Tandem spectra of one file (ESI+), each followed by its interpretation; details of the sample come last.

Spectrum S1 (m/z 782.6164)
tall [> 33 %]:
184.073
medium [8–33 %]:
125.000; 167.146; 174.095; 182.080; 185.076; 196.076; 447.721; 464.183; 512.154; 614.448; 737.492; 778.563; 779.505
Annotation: A weak lead: SM 39:5;O2, C44H81N2O6P, [M+NH4]+. It comes off at 8.5 min.
Fragment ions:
- m/z 125.000 C2H6O4P+
- m/z 182.080 C9H12NO3+
- m/z 196.076 C13H10NO+

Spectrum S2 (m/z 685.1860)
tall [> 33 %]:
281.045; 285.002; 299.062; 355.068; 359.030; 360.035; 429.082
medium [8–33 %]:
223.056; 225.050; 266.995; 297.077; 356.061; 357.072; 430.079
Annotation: Reads as siloxane background ion. This scan alone may not settle the call. It comes off at 8.7 min.

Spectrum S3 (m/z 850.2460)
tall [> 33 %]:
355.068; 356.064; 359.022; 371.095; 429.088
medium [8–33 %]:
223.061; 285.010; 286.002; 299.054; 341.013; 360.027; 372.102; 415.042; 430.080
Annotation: Reads as siloxane background ion. This scan alone may not settle the call. It comes off at 9.5 min.

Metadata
MS platform: maXis
Run type: blank
Method: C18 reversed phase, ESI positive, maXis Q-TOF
Project: Metabolomes from O. patagonica - V. mediterranei - V. coralliilyticus co-cultures
